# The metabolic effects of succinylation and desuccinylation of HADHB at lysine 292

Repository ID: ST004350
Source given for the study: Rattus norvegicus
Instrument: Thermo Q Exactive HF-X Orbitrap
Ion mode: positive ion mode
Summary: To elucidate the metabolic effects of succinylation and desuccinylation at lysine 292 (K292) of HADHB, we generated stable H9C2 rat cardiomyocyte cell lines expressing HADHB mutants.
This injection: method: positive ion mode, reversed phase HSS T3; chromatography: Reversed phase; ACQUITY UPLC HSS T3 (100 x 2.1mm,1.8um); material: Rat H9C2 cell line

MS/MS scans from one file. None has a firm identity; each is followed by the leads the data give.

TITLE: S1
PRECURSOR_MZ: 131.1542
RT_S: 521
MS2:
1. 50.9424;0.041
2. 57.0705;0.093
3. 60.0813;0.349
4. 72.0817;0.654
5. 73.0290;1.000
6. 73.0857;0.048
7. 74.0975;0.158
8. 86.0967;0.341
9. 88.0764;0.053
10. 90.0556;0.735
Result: Tentative composition C7H19N2+.

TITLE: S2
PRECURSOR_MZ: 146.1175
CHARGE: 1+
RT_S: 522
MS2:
1. 60.0815;0.057 (C3H10N+ protonated trimethylamine)
2. 87.0447;1.000 (C4H7O2+ (C3H9N lost))
3. 88.0481;0.024
4. 123.9646;0.020
5. 146.1183;0.122 (C7H16NO2+ (precursor))
Result: [M]+ of C7H16NO2, probably Acetylcholine, CC(=O)OCC[N+](C)(C)C. Likely class: Organonitrogen compounds. (p = 0.71).
Ranked candidates for C7H16NO2 [M]+: Acetylcholine, CC(=O)OCC[N+](C)(C)C (71%) | Deoxycarnitine, C[N+](C)(C)CCCC(=O)O (5%) | not listed (24%)

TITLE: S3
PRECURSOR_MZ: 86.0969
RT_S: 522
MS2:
1. 56.0500;0.074 (C3H6N+ (C2H6 lost))
2. 70.0657;0.018
3. 71.0737;0.765
4. 86.0970;1.000 (C5H12N+ (precursor))
Result: Tentative composition C5H12N+. (p = 0.84).
Ranked candidates: n,n,n-trimethylethenaminium, C=C[N+](C)(C)C as [M]+ (17%) | diethyl(methanidylidene)azanium, [CH-]=[N+](CC)CC as [M+H]+ (7%) | N-ethenyl-N-methylethanamine, C=CN(C)CC as [M+H]+ (3%) | not listed (73%)

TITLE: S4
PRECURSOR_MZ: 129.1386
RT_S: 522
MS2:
1. 55.0549;0.043 (C4H7+ (C3H10N2 lost))
2. 57.0705;0.029 (C4H9+ (C3H8N2 lost))
3. 58.0659;0.018 (C3H8N+ (C4H9N lost))
4. 69.0704;0.008
5. 70.0657;0.009
6. 72.0815;0.340 (C4H10N+ (C3H7N lost))
7. 74.0968;0.021 (C4H12N+ (C3H5N lost))
8. 83.0607;0.017
9. 83.0860;0.092 (C6H11+ (CH6N2 lost))
10. 84.0445;0.080
11. 84.0809;0.010
12. 84.0892;0.016
13. 86.0970;0.010
14. 129.1381;1.000 (C7H17N2+ (precursor))
Result: Ion C7H17N2+, likely [M+H]+ of C7H16N2; structure open. (p = 0.86)

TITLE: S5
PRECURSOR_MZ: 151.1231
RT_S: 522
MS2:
1. 67.0455;0.008
2. 80.0499;0.089 (C5H6N+ (C4H9N lost))
3. 89.0607;0.016
4. 91.0551;0.009 (C7H7+ (C2H8N2 lost))
5. 94.0649;0.011 (C6H8N+ (C3H7N lost))
6. 95.0609;0.012 (C5H7N2+ (C4H8 lost))
7. 109.0760;0.017 (C6H9N2+ (C3H6 lost))
8. 111.0442;0.009
9. 121.0279;0.009
10. 122.0317;0.020
11. 123.0335;0.028
12. 123.0921;0.012 (C7H11N2+ (C2H4 lost))
13. 151.1220;1.000 (C9H15N2+ (precursor))
Result: Ion C9H15N2+, likely [M+H]+ of C9H14N2; structure open. (p = 0.76)

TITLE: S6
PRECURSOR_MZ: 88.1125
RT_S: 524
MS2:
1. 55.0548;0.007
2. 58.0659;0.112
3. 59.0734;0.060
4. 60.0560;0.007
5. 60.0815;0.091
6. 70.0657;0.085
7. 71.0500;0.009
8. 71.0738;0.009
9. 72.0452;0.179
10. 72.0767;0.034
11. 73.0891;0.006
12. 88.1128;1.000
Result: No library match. Formula: undetermined. Precursor loses C2H4 to 60.0815. By mass alone: 60.0815 C3H10N+.

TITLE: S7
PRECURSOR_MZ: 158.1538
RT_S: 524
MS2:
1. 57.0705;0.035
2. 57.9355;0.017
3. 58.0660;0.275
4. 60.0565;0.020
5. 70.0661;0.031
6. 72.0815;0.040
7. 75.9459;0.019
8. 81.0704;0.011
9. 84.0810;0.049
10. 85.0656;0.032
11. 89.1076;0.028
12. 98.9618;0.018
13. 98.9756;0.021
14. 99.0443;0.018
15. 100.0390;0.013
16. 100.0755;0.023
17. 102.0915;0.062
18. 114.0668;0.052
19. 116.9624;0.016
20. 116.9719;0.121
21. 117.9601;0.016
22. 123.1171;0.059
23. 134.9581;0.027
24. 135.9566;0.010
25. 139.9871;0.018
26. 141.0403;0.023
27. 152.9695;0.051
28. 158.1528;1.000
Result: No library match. Formula: undetermined. Precursor loses H2O + NH3 to 123.1171, C4H8 to 102.0915. By mass alone: 102.0915 C5H12NO+, 100.0755 C5H10NO+, 89.1076 C4H13N2+, 85.0656 C5H9O+, 84.0810 C5H10N+, 72.0815 C4H10N+, 57.0705 C4H9+. Commonly read as 84.0810 (lysine or pipecolate immonium), though other structures fit.

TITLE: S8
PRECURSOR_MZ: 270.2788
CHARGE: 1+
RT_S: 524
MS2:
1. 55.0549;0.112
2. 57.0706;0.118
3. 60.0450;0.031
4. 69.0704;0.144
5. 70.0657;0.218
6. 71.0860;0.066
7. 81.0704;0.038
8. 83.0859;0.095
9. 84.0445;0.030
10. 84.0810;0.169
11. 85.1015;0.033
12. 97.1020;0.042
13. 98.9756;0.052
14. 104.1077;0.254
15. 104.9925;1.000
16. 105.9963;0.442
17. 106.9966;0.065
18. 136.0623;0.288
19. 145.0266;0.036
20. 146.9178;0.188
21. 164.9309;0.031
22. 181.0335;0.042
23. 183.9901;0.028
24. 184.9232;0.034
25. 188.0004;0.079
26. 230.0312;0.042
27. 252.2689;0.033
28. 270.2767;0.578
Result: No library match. Formula: undetermined. By mass alone: 104.1077 C5H14NO+, 84.0810 C5H10N+, 83.0859 C6H11+, 71.0860 C5H11+, 70.0657 C4H8N+, 69.0704 C5H9+, 55.0549 C4H7+. Commonly read as 104.1077 (choline), 84.0810 (lysine or pipecolate immonium), 70.0657 (proline immonium), though other structures fit.

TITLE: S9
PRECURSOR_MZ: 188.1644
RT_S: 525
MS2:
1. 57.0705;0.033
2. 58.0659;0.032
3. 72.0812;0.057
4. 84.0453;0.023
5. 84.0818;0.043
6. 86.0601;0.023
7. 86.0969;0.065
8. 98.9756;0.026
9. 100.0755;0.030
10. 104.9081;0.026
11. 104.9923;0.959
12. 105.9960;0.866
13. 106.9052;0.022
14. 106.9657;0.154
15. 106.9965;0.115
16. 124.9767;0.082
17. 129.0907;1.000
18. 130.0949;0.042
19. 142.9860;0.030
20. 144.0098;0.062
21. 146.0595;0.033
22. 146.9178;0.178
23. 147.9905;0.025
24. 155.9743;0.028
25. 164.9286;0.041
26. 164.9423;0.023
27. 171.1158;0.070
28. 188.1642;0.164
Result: Tentative composition C10H22NO2+. Some main peaks are unassigned, so the spectrum may be mixed.

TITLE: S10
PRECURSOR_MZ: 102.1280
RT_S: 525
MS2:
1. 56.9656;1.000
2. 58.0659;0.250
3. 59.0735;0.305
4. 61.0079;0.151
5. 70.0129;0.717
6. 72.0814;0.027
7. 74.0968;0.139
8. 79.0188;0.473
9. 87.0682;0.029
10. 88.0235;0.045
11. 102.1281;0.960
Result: Tentative composition C6H16N+. The call may need more than this one scan.

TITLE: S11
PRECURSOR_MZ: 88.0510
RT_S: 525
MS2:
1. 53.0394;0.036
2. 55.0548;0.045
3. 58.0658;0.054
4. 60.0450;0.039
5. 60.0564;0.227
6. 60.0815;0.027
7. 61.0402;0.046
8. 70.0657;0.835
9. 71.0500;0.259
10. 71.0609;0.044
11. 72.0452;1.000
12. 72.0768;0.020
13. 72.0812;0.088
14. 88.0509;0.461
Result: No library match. Formula: undetermined. Precursor loses CO to 60.0564.

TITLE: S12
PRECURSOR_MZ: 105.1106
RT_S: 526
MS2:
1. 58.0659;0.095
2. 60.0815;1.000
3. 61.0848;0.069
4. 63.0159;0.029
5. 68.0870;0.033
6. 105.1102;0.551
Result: [M]+ of C5H14NO; best candidate, uncertain: Choline, C[N+](C)(C)CCO. What was isolated is the M+1 isotope of that ion. (p = 0.68)

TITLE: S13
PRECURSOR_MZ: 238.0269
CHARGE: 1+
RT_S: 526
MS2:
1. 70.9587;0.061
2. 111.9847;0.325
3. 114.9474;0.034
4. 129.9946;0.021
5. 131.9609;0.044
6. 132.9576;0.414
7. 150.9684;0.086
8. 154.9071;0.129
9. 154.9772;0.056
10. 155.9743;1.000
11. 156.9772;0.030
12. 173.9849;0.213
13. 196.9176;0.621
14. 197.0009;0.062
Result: Likely inorganic or metal-containing ion. (p = 0.80)

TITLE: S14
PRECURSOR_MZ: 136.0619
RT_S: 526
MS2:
1. 90.0459;0.005
2. 91.0541;0.010
3. 94.0404;0.041 (C4H4N3+ (CH2N2 lost))
4. 94.0658;0.005
5. 95.0858;0.006
6. 109.0112;0.010
7. 110.0349;0.043
8. 119.0360;0.057 (C5H3N4+ (NH3 lost))
9. 136.0621;1.000 (C5H6N5+ (precursor))
Result: Ion formula C5H6N5+; adduct and structure open. Likely class: Imidazopyrimidines. A better scan would help confirm this. (p = 0.98)

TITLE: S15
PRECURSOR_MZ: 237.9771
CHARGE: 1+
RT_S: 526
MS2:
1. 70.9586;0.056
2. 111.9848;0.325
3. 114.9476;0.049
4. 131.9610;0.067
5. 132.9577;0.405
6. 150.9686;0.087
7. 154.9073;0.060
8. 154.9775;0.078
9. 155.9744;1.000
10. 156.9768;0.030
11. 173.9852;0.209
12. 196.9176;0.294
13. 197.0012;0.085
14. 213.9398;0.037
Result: Likely inorganic or metal-containing ion. (p = 0.80)
